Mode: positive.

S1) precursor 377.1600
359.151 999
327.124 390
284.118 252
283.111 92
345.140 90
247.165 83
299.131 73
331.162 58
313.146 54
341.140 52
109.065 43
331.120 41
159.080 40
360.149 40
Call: Losses from the precursor: H2O to 359.151. Candidate ion formulas, none certain: C21H21N4O3+ (score 0.82, explains 83%). Top candidate: [M+H]+ of C21H20N4O3. Assuming C21H21N4O3+: fragment formulas: 359.151 C21H19N4O2+, 341.140 C21H17N4O+, 331.120 C19H15N4O2+, 327.124 C20H15N4O+, 313.146 C20H17N4+, 299.131 C19H15N4+, 284.118 C19H14N3+, 159.080 C11H11O+, 109.065 C7H9O+. Retention 224 s.

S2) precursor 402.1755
367.138 999 C18H23O8+
349.128 662 C18H21O7+
321.133 539
385.150 406 C18H25O9+
339.143 355
303.122 341 C17H19O5+
349.166 311
384.149 259
331.117 250
261.111 248
123.081 225
331.155 224
307.117 216 C16H19O6+
203.106 211
215.106 210 C14H15O2+
367.101 201
167.070 194 C9H11O3+
189.091 192 C12H13O2+
173.095 192
275.128 189 C16H19O4+
339.106 187
367.176 186
Call: Ion C18H28NO9+, likely [M+NH4]+ of C18H24O9; structure open. Estimated probability 0.89. Retention 226 s.

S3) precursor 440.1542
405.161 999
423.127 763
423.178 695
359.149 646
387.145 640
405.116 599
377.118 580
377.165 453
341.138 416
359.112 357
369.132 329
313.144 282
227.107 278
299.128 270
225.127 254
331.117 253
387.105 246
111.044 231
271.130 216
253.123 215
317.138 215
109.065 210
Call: Fragments with one fitting formula: 111.044 C6H7O2+, 109.065 C7H9O+. Retention 227 s.

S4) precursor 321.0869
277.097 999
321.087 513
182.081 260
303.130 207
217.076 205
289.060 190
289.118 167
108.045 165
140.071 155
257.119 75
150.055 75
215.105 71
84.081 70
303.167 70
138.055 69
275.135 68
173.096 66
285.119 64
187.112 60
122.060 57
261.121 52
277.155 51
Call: Losses from the precursor: CO2 to 277.097. Fragments with one fitting formula: 138.055 C7H8NO2+, 122.060 C7H8NO+, 108.045 C6H6NO+, 84.081 C5H10N+. Candidate ion formulas, none certain: C18H13N2O4+ (score 0.25, explains 46%). Retention 232 s.

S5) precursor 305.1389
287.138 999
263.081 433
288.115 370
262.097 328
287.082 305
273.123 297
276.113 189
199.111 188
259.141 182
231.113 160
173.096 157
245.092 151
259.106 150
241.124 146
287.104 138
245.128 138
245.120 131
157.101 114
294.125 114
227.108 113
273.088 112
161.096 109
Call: Losses from the precursor: C2H4O2 to 245.120, CH2O2 + H2O to 241.124. Retention 247 s.

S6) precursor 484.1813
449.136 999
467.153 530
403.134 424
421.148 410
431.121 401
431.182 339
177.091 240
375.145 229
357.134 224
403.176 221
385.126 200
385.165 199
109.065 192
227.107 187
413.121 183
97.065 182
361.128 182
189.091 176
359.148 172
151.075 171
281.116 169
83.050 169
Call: Tentative composition C22H30NO11+. Retention 249 s.

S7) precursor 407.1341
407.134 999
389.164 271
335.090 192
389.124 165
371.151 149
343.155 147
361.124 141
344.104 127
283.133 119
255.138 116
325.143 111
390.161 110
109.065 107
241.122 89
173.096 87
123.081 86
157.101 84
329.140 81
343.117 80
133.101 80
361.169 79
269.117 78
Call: Fragments with one fitting formula: 109.065 C7H9O+. Retention 258 s.

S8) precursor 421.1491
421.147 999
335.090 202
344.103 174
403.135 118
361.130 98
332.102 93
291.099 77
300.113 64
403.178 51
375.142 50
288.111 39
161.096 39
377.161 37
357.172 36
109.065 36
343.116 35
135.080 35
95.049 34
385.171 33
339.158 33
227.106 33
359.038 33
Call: Losses from the precursor: CO2 to 377.161, C2H4O2 to 361.130. Fragments with one fitting formula: 109.065 C7H9O+, 95.049 C6H7O+. Retention 270 s.

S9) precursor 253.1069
253.106 999 C13H17O5+ precursor
207.102 851 C12H15O3+
180.081 262
137.023 201 C7H5O3+
210.091 200
189.091 156 C12H13O2+
235.096 140 C13H15O4+
235.132 116
161.096 102
189.127 102
147.080 100 C10H11O+
193.085 95 C11H13O3+
133.101 94
119.086 94 C9H11+
217.122 90
179.106 87 C11H15O2+
165.091 86 C10H13O2+
175.112 85 C12H15O+
151.075 72 C9H11O2+
147.117 69 C11H15+
105.070 67 C8H9+
175.075 67 C11H11O2+
Call: Ion C13H17O5+, likely [M+H]+ of C13H16O5; structure open. Estimated probability 0.80. Retention 285 s.

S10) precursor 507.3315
423.289 999 C28H39O3+
441.299 289
161.096 278
159.117 257
107.086 255 C8H11+
123.081 253
435.289 245 C29H39O3+
109.065 224 C7H9O+
135.080 221
119.086 216 C9H11+
187.112 214
173.097 190
157.101 188
95.086 187 C7H11+
149.096 183
133.101 177
175.112 173 C12H15O+
147.081 172 C10H11O+
121.065 170 C8H9O+
165.091 170 C10H13O2+
227.107 167 C15H15O2+
472.166 166
Call: Tentative composition C29H47O7+. Estimated probability 0.81. Retention 289 s.

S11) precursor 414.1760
379.138 999
86.097 710
379.176 703
185.129 659
397.149 642
351.143 619 C18H23O7+
361.165 575
333.133 544 C18H21O6+
112.112 542
114.092 465
333.170 458
142.086 432
130.123 386
257.186 385
361.127 369
351.181 341
315.159 325
305.138 304 C17H21O5+
253.191 275
140.107 253
287.128 232 C17H19O4+
301.143 229 C18H21O4+
Call: Ion formula C19H28NO9+; adduct and structure open. Estimated probability 0.99. Retention 323 s.

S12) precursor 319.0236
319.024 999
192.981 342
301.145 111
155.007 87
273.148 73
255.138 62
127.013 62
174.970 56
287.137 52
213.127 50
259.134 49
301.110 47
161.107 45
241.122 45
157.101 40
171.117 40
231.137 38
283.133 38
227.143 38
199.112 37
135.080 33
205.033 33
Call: No confident match or formula. Retention 323 s.

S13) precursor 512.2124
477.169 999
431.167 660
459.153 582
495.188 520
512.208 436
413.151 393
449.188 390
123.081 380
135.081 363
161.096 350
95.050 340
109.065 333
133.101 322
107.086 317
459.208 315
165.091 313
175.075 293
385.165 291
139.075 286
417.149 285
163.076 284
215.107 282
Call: Losses from the precursor: NH3 to 495.188. Fragments with one fitting formula: 109.065 C7H9O+, 107.086 C8H11+, 95.050 C6H7O+. Retention 340 s.

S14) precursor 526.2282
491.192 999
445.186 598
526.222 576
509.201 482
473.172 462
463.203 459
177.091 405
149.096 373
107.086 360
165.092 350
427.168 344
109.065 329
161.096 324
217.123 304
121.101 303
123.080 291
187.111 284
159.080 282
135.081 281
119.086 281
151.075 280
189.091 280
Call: Losses from the precursor: H2O + NH3 to 491.192. Fragments with one fitting formula: 165.092 C10H13O2+, 119.086 C9H11+, 109.065 C7H9O+, 107.086 C8H11+. Retention 357 s.

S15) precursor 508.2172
473.173 999
491.187 662
427.170 551
455.161 549
445.182 538
508.210 486
473.224 409
409.157 389
135.080 388
107.086 375 C8H11+
147.080 336 C10H11O+
119.086 315 C9H11+
177.091 313 C11H13O2+
145.101 312
123.081 303
399.183 298
133.101 298
225.128 293 C16H17O+
187.112 292
173.096 292
157.101 291
109.065 290 C7H9O+
Call: Ion C25H34NO10+, likely [M+NH4]+ of C25H30O10; structure open. Estimated probability 0.87. Retention 362 s.

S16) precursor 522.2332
487.198 999 C26H31O9+
505.214 730
459.204 597 C25H31O8+
469.176 545
441.188 532
173.096 446
177.091 421 C11H13O2+
109.065 420 C7H9O+
133.101 394
149.096 383
121.102 371
119.086 371 C9H11+
123.081 371
189.091 360 C12H13O2+
135.081 360
147.081 359 C10H11O+
423.173 358
107.086 357 C8H11+
175.111 345 C12H15O+
161.096 343
413.201 319
163.075 316 C10H11O2+
Call: Tentative composition C26H36NO10+. Estimated probability 0.57. Retention 372 s.

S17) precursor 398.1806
363.143 999
363.181 805
381.154 718
335.149 659 C18H23O6+
345.170 593
317.175 509
317.138 508 C18H21O5+
303.123 329 C17H19O5+
275.128 327 C16H19O4+
381.192 308
345.132 304
289.144 303 C17H21O4+
335.185 283
299.164 280
271.133 279 C17H19O3+
349.127 267
229.122 265 C15H17O2+
321.133 253 C17H21O6+
303.159 250 C18H23O4+
285.148 243 C18H21O3+
327.159 242
243.138 220 C16H19O2+
Call: Ion C19H28NO8+, likely [M+NH4]+ of C19H24O8; structure open. Estimated probability 0.95. Retention 374 s.

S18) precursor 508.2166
473.167 999
491.183 968
473.223 808
508.220 799 C25H34NO10+ precursor
445.177 724
427.163 671 C23H25NO7+•
427.213 633
109.065 520 C7H9O+
455.214 520
147.081 503 C10H11O+
491.230 492
135.080 479
149.096 469
133.101 464
123.080 458
119.086 447 C9H11+
189.091 446 C12H13O2+
163.075 442 C10H11O2+
409.205 440
145.101 436
121.101 427
177.091 415 C11H13O2+
Call: Ion formula C25H34NO10+; adduct and structure open. Estimated probability 0.98. Retention 387 s.

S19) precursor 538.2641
503.181 999
503.228 769 C27H35O9+
123.081 568
521.201 550
109.065 539 C7H9O+
107.086 535 C8H11+
119.086 515 C9H11+
177.091 511 C11H13O2+
485.229 504
485.177 492
135.080 477
175.112 464 C12H15O+
475.189 450
439.214 438 C26H31O6+
159.117 436
538.272 426 C27H40NO10+ precursor
457.173 419
93.070 411 C7H9+
121.101 407
161.096 407
165.091 401 C10H13O2+
149.096 400
Call: Ion C27H40NO10+, likely [M+NH4]+ of C27H36O10; structure open. Estimated probability 0.82. Retention 396 s.

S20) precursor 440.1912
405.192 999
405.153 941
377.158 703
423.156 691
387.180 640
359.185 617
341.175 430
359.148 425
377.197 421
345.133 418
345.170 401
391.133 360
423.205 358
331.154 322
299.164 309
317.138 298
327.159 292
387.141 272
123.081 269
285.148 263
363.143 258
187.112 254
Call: Ion C21H30NO9+, likely [M+NH4]+ of C21H26O9; structure open. Retention 401 s.

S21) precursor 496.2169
461.167 999
433.184 811
415.168 727
461.222 702
479.186 671
443.214 664
401.157 539
121.101 503
119.086 454 C9H11+
447.159 437
177.091 427 C11H13O2+
109.065 424 C7H9O+
173.096 424
107.086 416 C8H11+
133.101 415
415.225 411
373.163 410
149.096 403
135.081 402
355.153 397
123.081 393
187.112 386
Call: Ion C24H34NO10+, likely [M+NH4]+ of C24H30O10; structure open. Estimated probability 0.96. Retention 413 s.

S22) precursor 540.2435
505.204 999
121.101 619
123.081 564
107.086 503 C8H11+
177.091 485 C11H13O2+
109.065 480 C7H9O+
119.086 479 C9H11+
459.199 476
149.096 475
135.081 470
133.101 465
175.111 425 C12H15O+
161.096 424
191.107 416 C12H15O2+
121.065 412 C8H9O+
487.232 411
203.107 398 C13H15O2+
145.101 392
139.075 383 C8H11O2+
95.086 377 C7H11+
163.076 374 C10H11O2+
83.050 372 C5H7O+
Call: Tentative composition C26H38NO11+. Estimated probability 0.59. Retention 418 s.

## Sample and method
Source given for the study: environmental samples
Acquired on: Q Exactive
Preparation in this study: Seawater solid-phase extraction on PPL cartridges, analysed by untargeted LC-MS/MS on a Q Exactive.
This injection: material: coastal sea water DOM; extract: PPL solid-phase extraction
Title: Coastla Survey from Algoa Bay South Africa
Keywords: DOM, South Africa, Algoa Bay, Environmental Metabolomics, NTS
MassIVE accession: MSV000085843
